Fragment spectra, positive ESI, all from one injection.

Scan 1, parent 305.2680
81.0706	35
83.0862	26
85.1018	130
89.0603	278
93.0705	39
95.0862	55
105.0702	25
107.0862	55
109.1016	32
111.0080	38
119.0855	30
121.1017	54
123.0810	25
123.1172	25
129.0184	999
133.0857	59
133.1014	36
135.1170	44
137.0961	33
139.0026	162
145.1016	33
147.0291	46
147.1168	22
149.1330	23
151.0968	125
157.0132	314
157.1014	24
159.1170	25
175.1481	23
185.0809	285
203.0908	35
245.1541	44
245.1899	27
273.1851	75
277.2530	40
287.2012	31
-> Likely formula C17H36O4 ([M+H]+, ion C17H37O4+). Eluted at 10.5 min.

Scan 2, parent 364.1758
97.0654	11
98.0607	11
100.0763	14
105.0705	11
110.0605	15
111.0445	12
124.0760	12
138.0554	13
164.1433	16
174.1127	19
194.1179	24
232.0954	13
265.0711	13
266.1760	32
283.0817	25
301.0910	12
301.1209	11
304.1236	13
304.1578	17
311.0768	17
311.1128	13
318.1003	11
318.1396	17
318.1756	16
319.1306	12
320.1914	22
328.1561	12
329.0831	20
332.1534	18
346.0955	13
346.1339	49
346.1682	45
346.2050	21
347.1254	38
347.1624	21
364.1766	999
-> Losses from the precursor: 2 H2O to 328.1561. Low-mass fragments fit 174.1127 C8H16NO3+, 138.0554 C7H8NO2+, 124.0760 C7H10NO+, 111.0445 C6H7O2+, 110.0605 C6H8NO+, 105.0705 C8H9+, 100.0763 C5H10NO+, 98.0607 C5H8NO+, 97.0654 C6H9O+. Eluted at 0.6 min.

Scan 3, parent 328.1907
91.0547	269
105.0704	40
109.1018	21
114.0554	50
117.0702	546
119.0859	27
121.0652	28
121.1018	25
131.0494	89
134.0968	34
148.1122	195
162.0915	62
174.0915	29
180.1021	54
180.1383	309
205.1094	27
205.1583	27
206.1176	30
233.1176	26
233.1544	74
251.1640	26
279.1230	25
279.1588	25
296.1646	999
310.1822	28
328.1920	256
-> Composition C20H26NO3+; not identified further. Confidence 0.99. Eluted at 9.2 min.
Peaks:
91.0547: C7H7+
105.0704: C8H9+
114.0554: C5H8NO2+
117.0702: C9H9+
131.0494: C9H7O+ loss of C11H19NO2
148.1122: C10H14N+ loss of C10H12O3
162.0915: C10H12NO+ loss of C10H14O2
180.1021: C10H14NO2+ loss of C10H12O
180.1383: C11H18NO+ loss of C9H8O2
233.1544: C15H21O2+ loss of C5H5NO
328.1920: C20H26NO3+ precursor

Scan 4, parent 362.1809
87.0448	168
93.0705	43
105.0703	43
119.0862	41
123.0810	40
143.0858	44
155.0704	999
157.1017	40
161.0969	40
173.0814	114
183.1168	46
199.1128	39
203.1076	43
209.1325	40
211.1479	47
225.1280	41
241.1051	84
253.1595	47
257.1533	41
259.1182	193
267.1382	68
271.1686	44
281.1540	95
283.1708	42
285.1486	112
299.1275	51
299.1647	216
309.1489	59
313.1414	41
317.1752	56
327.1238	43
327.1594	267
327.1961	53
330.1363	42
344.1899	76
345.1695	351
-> [M+NH4]+ of C16H24O8; a weak lead is CC1CC(=O)OC(C)CC(=O)OC(C)CC(=O)OC(C)CC(=O)O1 or something close to it. Confidence 0.51. Eluted at 8.1 min.
Peaks:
87.0448: C4H7O2+
93.0705: C7H9+
105.0703: C8H9+
119.0862: C9H11+
123.0810: C8H11O+
143.0858: C11H11+
155.0704: C8H11O3+
157.1017: C12H13+
161.0969: C11H13O+
173.0814: C8H13O4+ loss of C8H15NO4
183.1168: C14H15+ loss of C2H13NO8
203.1076: C13H15O2+ loss of C3H13NO6
259.1182: C12H19O6+ loss of C4H9NO2
Candidates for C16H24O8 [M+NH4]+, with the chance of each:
0.34 CC1CC(=O)OC(C)CC(=O)OC(C)CC(=O)OC(C)CC(=O)O1
0.66 none of these

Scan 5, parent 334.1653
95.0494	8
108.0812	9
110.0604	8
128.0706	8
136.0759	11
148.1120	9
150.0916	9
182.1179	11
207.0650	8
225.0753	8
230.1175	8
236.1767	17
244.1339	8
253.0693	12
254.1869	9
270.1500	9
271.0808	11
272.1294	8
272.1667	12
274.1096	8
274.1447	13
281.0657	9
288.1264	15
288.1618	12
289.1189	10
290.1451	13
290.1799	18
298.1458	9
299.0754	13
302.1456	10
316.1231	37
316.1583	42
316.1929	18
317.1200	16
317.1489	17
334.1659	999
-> Losses from the precursor: 2 H2O to 298.1458, CH2O2 to 288.1618, C2H4O2 to 274.1447, CH2O2 + H2O to 270.1500. Low-mass fragments fit 150.0916 C9H12NO+, 136.0759 C8H10NO+, 128.0706 C6H10NO2+, 110.0604 C6H8NO+, 108.0812 C7H10N+, 95.0494 C6H7O+. Often a marker: 136.0759 (tyrosine immonium); isomers are possible. Eluted at 0.6 min.

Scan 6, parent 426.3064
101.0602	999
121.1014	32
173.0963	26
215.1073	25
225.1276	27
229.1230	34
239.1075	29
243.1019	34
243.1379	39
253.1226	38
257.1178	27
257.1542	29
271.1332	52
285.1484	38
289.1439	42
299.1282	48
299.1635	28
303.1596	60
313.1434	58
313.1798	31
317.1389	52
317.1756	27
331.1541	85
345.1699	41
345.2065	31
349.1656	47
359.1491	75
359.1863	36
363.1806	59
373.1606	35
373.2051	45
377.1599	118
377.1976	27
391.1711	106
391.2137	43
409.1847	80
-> Best ion formula, uncertain: C20H44NO8+. The call may need more than this one scan. Confidence 0.68. Eluted at 8.0 min.
Peaks:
101.0602: C5H9O2+

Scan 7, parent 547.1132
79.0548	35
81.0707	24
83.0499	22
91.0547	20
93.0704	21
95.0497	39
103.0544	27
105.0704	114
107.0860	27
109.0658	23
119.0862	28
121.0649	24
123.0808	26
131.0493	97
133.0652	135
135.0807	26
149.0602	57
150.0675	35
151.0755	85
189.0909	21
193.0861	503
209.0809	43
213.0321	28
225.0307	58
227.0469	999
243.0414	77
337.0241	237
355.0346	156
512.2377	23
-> Low-mass fragments fit 131.0493 C9H7O+, 105.0704 C8H9+. Eluted at 7.2 min.

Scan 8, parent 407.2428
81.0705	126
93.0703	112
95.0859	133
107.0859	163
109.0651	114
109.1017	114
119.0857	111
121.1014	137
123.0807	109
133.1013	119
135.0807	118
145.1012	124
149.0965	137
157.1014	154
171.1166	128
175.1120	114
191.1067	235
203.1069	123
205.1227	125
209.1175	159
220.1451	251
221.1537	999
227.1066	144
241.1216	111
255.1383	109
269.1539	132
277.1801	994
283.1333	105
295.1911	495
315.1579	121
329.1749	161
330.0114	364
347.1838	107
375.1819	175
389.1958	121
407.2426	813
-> Likely formula C23H34O6 ([M+H]+, ion C23H35O6+). Confidence 0.84. Eluted at 9.5 min.
Peaks:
81.0705: C6H9+
93.0703: C7H9+
95.0859: C7H11+
107.0859: C8H11+
109.0651: C7H9O+
109.1017: C8H13+
119.0857: C9H11+
121.1014: C9H13+
123.0807: C8H11O+
133.1013: C10H13+
135.0807: C9H11O+
145.1012: C11H13+
149.0965: C10H13O+
157.1014: C12H13+
171.1166: C13H15+
175.1120: C12H15O+
191.1067: C12H15O2+
203.1069: C13H15O2+
205.1227: C13H17O2+
209.1175: C12H17O3+ loss of C11H18O3
221.1537: C14H21O2+ loss of C9H14O4
277.1801: C17H25O3+ loss of C6H10O3
295.1911: C17H27O4+ loss of C6H8O2
329.1749: C20H25O4+ loss of C3H10O2
407.2426: C23H35O6+ precursor
Candidates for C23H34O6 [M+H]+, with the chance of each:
0.13 COC1=CC(C)C2CC3OC(=O)CC4C(C)C(OC)C(OC)C(C2(C)C1=O)C34C
0.13 COC1=CC(C)C2CC3OC(OC)CC4C(C)C5OCOC5C(C2(C)C1=O)C34C (in silico)
0.06 CC12CC(O)C(O)CC1(O)CCC1C2CCC2(C)C(C3=CC(=O)OC3)CCC12O
0.03 C=C1C(=O)CC2OC(=O)C(=C(O)C2CC)CCC2(C)CC(C)C(O2)C(C)C1OC
0.65 none of these

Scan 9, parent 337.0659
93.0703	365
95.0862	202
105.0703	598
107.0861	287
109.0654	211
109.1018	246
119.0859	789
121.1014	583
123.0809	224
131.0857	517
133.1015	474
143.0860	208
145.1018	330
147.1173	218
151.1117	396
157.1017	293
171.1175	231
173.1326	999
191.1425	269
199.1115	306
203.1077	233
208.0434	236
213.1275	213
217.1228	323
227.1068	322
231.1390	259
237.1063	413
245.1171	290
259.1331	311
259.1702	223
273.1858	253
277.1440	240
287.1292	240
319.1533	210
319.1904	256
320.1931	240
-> Low-mass fragments fit 133.1015 C10H13+, 131.0857 C10H11+, 123.0809 C8H11O+, 121.1014 C9H13+, 119.0859 C9H11+, 109.1018 C8H13+, 109.0654 C7H9O+, 107.0861 C8H11+, 105.0703 C8H9+, 95.0862 C7H11+, 93.0703 C7H9+. Formula candidates: C14H18BrN4O+ 0.09. Eluted at 8.9 min.

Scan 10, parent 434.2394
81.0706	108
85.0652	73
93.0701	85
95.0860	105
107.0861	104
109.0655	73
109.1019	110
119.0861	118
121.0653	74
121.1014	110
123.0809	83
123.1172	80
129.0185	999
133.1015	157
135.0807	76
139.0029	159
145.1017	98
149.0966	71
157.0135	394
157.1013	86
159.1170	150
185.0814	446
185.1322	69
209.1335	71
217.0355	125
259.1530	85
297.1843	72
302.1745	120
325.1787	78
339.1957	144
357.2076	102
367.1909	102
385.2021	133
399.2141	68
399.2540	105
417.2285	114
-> Low-mass fragments fit 159.1170 C12H15+, 157.1013 C12H13+, 157.0135 C6H5O5+, 149.0966 C10H13O+, 145.1017 C11H13+, 135.0807 C9H11O+, 133.1015 C10H13+, 129.0185 C5H5O4+, 123.1172 C9H15+, 123.0809 C8H11O+, 121.1014 C9H13+, 121.0653 C8H9O+, 119.0861 C9H11+, 109.1019 C8H13+, 109.0655 C7H9O+, 107.0861 C8H11+, 95.0860 C7H11+, 93.0701 C7H9+, 85.0652 C5H9O+, 81.0706 C6H9+. Eluted at 10.1 min.

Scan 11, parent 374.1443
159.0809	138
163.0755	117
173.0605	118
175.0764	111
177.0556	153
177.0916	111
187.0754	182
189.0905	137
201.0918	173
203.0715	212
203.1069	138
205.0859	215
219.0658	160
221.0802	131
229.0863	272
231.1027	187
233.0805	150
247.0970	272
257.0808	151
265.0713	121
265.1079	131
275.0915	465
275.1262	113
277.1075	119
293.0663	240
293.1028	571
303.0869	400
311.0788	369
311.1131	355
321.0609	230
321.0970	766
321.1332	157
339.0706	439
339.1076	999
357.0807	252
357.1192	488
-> Likely formula C16H20O9 ([M+NH4]+, ion C16H24NO9+). Confidence 0.98. Eluted at 1.7 min.
Peaks:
159.0809: C11H11O+
163.0755: C10H11O2+
173.0605: C11H9O2+
175.0764: C11H11O2+ loss of C5H13NO7
177.0556: C10H9O3+ loss of C6H15NO6
177.0916: C11H13O2+ loss of C5H11NO7
187.0754: C12H11O2+ loss of C4H13NO7
201.0918: C13H13O2+ loss of C3H11NO7
203.0715: C12H11O3+ loss of C4H13NO6
203.1069: C13H15O2+ loss of C3H9NO7
205.0859: C12H13O3+ loss of C4H11NO6
229.0863: C14H13O3+ loss of C2H11NO6
231.1027: C14H15O3+ loss of C2H9NO6
247.0970: C14H15O4+ loss of C2H9NO5
257.0808: C15H13O4+ loss of CH11NO5
265.0713: C13H13O6+ loss of C3H11NO3
265.1079: C14H17O5+ loss of C2H7NO4
275.0915: C15H15O5+ loss of CH9NO4
277.1075: C15H17O5+ loss of CH7NO4
293.0663: C14H13O7+ loss of C2H11NO2
293.1028: C15H17O6+ loss of CH7NO3
303.0869: C16H15O6+ loss of H9NO3
311.1131: C15H19O7+ loss of CH5NO2
357.1192: C16H21O9+ loss of NH3

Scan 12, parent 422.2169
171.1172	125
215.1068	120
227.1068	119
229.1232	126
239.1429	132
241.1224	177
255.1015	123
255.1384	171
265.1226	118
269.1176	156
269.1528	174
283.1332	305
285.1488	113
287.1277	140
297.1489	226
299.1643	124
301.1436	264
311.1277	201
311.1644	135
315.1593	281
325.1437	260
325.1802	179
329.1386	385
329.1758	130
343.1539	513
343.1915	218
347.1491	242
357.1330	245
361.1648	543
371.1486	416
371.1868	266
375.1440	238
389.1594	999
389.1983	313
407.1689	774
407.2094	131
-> Composition C22H32NO7+; not identified further. Another ion of the same compound would help confirm this. Eluted at 6.3 min.

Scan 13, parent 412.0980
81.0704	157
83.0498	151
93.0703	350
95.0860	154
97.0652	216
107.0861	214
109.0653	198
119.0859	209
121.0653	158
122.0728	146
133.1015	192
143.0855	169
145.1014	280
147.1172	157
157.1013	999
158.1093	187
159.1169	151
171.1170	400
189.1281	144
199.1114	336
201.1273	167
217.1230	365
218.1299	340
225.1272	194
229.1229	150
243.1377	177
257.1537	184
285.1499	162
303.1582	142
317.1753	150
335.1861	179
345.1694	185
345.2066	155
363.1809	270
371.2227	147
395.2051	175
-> Low-mass fragments fit 171.1170 C13H15+, 157.1013 C12H13+, 147.1172 C11H15+, 145.1014 C11H13+, 133.1015 C10H13+, 121.0653 C8H9O+, 119.0859 C9H11+, 109.0653 C7H9O+, 107.0861 C8H11+, 97.0652 C6H9O+, 95.0860 C7H11+, 93.0703 C7H9+, 83.0498 C5H7O+, 81.0704 C6H9+. Formula candidates: C22H20Cl2N3O+ 0.48. Eluted at 9.8 min.

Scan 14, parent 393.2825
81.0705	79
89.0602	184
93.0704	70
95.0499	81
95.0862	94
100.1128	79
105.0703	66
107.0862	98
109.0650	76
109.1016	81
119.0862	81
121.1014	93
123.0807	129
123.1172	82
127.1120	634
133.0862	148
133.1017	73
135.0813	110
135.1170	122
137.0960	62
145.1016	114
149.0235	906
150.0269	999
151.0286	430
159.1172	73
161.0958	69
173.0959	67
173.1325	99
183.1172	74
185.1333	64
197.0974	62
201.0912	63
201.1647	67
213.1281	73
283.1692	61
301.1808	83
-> Best ion formula, uncertain: C23H38NO4+. What was isolated is the M+1 isotope of that ion. Confidence 0.58. Eluted at 10.4 min.

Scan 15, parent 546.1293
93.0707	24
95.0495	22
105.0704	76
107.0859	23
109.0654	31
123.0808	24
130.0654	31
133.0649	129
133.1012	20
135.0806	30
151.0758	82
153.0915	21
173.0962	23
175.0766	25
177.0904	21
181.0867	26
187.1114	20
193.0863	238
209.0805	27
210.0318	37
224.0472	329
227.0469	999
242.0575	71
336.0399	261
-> Low-mass fragments fit 133.0649 C9H9O+, 105.0704 C8H9+. Eluted at 8.3 min.

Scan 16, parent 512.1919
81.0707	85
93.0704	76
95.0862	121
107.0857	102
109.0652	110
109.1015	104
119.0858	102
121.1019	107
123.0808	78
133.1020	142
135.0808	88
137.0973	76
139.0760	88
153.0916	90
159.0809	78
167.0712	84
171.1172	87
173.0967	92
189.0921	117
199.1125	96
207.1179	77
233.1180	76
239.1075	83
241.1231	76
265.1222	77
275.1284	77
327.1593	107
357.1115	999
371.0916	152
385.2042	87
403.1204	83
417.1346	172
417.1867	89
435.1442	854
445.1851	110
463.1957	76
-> Low-mass fragments fit 171.1172 C13H15+, 167.0712 C9H11O3+, 153.0916 C9H13O2+, 139.0760 C8H11O2+, 135.0808 C9H11O+, 133.1020 C10H13+, 123.0808 C8H11O+, 121.1019 C9H13+, 119.0858 C9H11+, 109.1015 C8H13+, 109.0652 C7H9O+, 107.0857 C8H11+, 95.0862 C7H11+, 93.0704 C7H9+, 81.0707 C6H9+. Eluted at 8.9 min.

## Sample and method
Source given for the study: environmental samples
MS platform: Q Exactive
Preparation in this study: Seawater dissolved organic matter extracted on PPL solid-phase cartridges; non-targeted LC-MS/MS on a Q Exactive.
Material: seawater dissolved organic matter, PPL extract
Extract: PPL solid-phase extraction
Setting: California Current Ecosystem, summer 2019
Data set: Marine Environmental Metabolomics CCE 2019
